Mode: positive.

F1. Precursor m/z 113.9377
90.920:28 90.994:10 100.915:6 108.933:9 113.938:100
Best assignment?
Reads as inorganic or metal-containing ion. RT 0.6 min.

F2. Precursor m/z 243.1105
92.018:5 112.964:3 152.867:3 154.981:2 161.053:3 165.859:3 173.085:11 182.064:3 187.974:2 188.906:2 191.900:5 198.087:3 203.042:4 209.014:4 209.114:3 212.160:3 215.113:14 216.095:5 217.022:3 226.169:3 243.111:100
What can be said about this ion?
Losses from the precursor: CO to 215.113, CH3NO to 198.087. RT 0.8 min.

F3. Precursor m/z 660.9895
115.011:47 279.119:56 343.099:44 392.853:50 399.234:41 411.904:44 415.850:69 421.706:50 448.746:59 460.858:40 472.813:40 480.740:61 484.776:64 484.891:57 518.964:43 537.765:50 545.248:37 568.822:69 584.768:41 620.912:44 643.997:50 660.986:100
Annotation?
Reads as inorganic or metal-containing ion. RT 0.8 min.

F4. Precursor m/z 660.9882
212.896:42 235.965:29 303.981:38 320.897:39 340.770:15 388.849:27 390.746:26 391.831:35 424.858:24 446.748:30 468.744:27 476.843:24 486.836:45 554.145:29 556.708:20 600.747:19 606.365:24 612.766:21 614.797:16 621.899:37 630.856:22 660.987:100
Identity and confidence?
Reads as inorganic or metal-containing ion. RT 0.9 min.

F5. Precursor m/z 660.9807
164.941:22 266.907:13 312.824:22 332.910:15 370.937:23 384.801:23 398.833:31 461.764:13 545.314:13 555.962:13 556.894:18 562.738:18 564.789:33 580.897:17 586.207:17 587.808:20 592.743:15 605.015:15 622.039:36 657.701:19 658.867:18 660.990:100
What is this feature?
Reads as inorganic or metal-containing ion. RT 1.0 min.

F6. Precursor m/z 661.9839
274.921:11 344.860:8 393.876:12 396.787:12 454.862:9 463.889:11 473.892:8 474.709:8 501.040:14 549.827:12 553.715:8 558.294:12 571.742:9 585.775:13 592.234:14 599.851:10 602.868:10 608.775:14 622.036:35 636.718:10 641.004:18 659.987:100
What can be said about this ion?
Reads as inorganic or metal-containing ion. RT 1.1 min.

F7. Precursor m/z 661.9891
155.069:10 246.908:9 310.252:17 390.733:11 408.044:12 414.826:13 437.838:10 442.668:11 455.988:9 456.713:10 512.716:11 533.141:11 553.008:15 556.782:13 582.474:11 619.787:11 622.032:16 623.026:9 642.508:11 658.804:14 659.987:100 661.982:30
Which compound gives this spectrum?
Reads as inorganic or metal-containing ion. RT 1.1 min.

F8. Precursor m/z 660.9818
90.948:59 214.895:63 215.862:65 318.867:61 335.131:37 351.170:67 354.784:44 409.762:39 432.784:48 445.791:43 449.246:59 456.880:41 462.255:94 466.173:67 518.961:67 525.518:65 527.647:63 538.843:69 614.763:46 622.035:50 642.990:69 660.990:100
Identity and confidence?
Reads as inorganic or metal-containing ion. RT 1.1 min.

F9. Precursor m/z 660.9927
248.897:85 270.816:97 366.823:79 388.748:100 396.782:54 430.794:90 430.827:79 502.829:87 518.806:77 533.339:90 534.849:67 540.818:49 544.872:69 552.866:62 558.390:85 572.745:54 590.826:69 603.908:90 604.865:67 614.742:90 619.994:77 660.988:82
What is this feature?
Reads as inorganic or metal-containing ion. RT 1.2 min.

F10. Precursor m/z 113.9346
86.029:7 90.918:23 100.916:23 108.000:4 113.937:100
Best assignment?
Reads as inorganic or metal-containing ion. RT 1.2 min.

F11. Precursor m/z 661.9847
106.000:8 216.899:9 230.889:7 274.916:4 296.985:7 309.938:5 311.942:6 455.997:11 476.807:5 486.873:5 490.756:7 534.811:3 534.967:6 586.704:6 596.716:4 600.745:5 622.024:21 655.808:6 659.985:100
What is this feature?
Reads as inorganic or metal-containing ion. RT 1.3 min.

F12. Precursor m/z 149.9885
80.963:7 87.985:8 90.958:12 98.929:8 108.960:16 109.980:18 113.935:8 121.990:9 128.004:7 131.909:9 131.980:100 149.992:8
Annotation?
Reads as inorganic or metal-containing ion. RT 1.3 min.

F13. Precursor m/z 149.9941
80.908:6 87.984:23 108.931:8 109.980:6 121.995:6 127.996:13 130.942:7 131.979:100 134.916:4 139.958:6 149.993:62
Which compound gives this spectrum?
Reads as inorganic or metal-containing ion. RT 1.7 min.

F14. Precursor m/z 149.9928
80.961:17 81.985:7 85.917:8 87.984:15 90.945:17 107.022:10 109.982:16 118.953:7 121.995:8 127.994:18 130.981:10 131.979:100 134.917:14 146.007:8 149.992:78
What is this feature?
Reads as inorganic or metal-containing ion. RT 1.8 min.

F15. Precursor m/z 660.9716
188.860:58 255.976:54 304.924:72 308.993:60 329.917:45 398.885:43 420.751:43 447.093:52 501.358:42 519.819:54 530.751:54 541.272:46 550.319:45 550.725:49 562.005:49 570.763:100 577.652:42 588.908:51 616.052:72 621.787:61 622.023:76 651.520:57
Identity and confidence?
Reads as inorganic or metal-containing ion. RT 2.0 min.

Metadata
Acquired on: maXis
Study design: Evaluation of a fecal sampling kit by LC-MS, comparing swab storage solutions of 95% versus 100% ethanol. Kit components (swabs, solutions) and solvents were run as blanks alongside human fecal swab samples.
Run details: run type: blank
Title: 20200205 FecalKit LCMS Evaluation
